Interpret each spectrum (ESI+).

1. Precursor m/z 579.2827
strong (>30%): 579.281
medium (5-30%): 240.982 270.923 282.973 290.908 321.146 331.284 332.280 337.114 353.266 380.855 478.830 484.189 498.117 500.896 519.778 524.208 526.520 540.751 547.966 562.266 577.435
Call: Ion formula probably C25H48NaO11S+. Another ion of the same compound would help confirm this. tR 7.3 min.

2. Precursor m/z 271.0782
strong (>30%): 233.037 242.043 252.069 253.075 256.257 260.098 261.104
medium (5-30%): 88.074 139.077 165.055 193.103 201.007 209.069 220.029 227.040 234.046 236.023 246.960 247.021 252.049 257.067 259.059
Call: Small ions: 88.074 C4H10NO+. No formula scored well. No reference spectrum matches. tR 5.3 min.

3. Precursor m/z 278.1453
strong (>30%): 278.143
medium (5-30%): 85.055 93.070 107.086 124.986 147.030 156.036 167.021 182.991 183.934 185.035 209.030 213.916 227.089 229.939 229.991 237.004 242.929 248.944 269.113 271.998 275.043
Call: Small ions: 107.086 C8H11+, 93.070 C7H9+. No formula scored well. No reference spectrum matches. tR 7.4 min.

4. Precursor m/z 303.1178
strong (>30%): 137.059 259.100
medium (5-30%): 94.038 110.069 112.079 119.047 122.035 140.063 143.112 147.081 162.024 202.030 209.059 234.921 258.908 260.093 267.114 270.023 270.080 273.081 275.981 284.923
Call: Ranked ion formulas (unconfirmed): C16H19N2O2S+ (65% of fragment height). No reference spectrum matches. tR 1.3 min.

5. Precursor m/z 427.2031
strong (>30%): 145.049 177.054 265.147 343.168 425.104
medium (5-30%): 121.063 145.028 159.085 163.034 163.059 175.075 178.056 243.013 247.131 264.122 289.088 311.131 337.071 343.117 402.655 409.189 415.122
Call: No formula scored well. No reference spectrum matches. tR 1.5 min.

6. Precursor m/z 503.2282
strong (>30%): 161.059 [C10H9O2+] 383.185 [C23H27O5+] 441.227 [C26H33O6+ loss of CH2O3] 459.240 [C26H35O7+ loss of CO2] 503.227 [C27H35O9+ (precursor)]
medium (5-30%): 133.064 [C9H9O+] 145.065 [C10H9O+] 175.079 213.089 257.124 [C9H21O8+] 281.155 [C19H21O2+] 307.135 [C20H19O3+] 309.151 [C20H21O3+] 384.186 409.168 409.199 [C25H29O5+ loss of C2H6O4] 410.207 423.216 [C26H31O5+ loss of CH4O4] 427.180 457.230 460.241 485.216 [C27H33O8+ loss of H2O]
Call: Ion formula probably C27H35O9+. Confidence 0.55. tR 5.3 min.
Possible structures for C27H34O9 [M+H]+ (probability): Cyclocalamin, COC(=O)CC1OC(C)(C)C2C(=O)C(O)C3(C)C(CCC4(C)C(c5ccoc5)OC(=O)C5OC543)C12C 20%; COC(=O)CC1OC(C)(C)C2CC(=O)C3(C)C(CCC4(C)C(c5ccoc5)OC(=O)C5OC543)C12CO 5%; Isocyclocalamin, COC(=O)CC1OC(C)(C)C2C(O)C(=O)C3(C)C(CCC4(C)C(c5ccoc5)OC(=O)C5OC543)C12C 5%; not listed 70%

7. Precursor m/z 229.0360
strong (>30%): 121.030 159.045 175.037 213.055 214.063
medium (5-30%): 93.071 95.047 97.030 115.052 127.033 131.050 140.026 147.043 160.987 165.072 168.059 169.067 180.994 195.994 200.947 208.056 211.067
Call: Small ions: 93.071 C7H9+. No formula scored well. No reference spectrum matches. tR 2.5 min.

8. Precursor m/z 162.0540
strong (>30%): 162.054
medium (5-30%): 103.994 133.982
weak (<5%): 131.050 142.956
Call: Composition C9H8NO2+; not identified further. This scan alone may not settle the call. tR 1.4 min.

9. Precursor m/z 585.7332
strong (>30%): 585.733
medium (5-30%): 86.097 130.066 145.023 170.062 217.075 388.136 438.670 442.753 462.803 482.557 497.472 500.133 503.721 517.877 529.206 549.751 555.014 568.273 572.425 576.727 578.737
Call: Small ions: 130.066 C9H8N+, 86.097 C5H12N+. Possible markers: 130.066 (indole methylene), 86.097 (leucine or isoleucine immonium). No formula scored well. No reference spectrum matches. tR 4.9 min.

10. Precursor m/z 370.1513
strong (>30%): 177.055 [C10H9O3+] 208.095 [C11H14NO3+]
medium (5-30%): 145.029 [C9H5O2+] 158.994 178.059 209.101 370.151 [C17H24NO8+ (precursor)]
weak (<5%): 127.034 130.083 145.049 146.032 149.053 185.053 204.069 204.107 207.243 214.926 215.038 304.998 309.035 330.997 368.121
Call: Ion formula probably C17H24NO8+. Another ion of the same compound would help confirm this. Confidence 0.58. tR 1.5 min.

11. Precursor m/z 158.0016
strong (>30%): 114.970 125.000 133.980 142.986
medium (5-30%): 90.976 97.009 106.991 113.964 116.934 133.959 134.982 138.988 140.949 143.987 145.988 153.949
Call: Reads as inorganic or metal-containing ion. Confidence 0.80. tR 3.9 min.

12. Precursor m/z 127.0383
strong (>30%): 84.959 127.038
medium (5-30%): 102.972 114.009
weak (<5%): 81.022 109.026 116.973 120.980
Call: Reads as inorganic or metal-containing ion. Confidence 0.80. tR 0.3 min.

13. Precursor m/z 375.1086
strong (>30%): 360.082 375.108 [C19H19O8+ (precursor)]
medium (5-30%): 270.049 271.059 [C15H11O5+] 286.084 287.085 314.077 315.078 342.077 361.085
weak (<5%): 177.055 [C10H9O3+] 215.023 226.171 254.048 259.094 [C15H15O4+] 287.054 [C15H11O6+ loss of C4H8O2] 289.033 [C14H9O7+ loss of C5H10O] 292.916 298.045 304.020 330.995 362.096
Call: Ion formula probably C19H19O8+. Likely class: Flavonoids. Confidence 0.69. tR 4.4 min.

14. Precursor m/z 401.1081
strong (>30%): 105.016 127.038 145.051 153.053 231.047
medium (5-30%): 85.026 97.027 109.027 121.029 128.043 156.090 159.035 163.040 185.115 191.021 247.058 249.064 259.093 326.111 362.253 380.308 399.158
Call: Ion formula probably C17H21O11+. Some main peaks are unassigned, so the spectrum may be mixed. tR 2.5 min.

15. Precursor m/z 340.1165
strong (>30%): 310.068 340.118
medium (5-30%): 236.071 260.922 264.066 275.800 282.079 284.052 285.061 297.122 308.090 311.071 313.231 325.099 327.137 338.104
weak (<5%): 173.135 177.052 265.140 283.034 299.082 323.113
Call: Ion formula probably C19H18NO5+. This scan alone may not settle the call. tR 6.0 min.

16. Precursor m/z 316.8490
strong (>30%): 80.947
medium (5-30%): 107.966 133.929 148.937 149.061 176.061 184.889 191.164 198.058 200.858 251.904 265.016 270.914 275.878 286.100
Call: Reads as inorganic or metal-containing ion. This scan alone may not settle the call. Confidence 0.69. tR 13.6 min.

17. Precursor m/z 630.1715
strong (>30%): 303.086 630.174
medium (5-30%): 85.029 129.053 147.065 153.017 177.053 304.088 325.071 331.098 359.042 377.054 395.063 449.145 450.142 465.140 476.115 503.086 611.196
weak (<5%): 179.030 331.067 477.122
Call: Small ions: 85.029 C4H5O2+. Ranked ion formulas (unconfirmed): C26H32NO17+ (96% of fragment height). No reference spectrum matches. tR 2.8 min.

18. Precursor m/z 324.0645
strong (>30%): 324.063 [C13H14N3O5S+ (precursor)]
medium (5-30%): 120.043 [C7H6NO+] 152.013 178.057 221.038 [C10H9N2O2S+] 239.077 281.074
weak (<5%): 147.117 149.005 [C8H5OS+] 163.050 [C8H7N2O2+] 171.050 178.029 184.099 203.025 204.036 208.055 247.074 265.070 270.078 297.124 312.321 322.194
Call: Ion C13H14N3O5S+, likely [M+H]+ of C13H13N3O5S; structure open. This scan alone may not settle the call. Confidence 0.74. tR 2.0 min.

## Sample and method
Organism: Citrus sinensis
Mass spectrometer: maXis 4G
Preparation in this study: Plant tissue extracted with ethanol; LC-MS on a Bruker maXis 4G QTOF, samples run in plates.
Run details: material: Budwood; hlb disease rating: 5; genotype: rootstock: Swingle; strain: Valencia; health: Sick
Study: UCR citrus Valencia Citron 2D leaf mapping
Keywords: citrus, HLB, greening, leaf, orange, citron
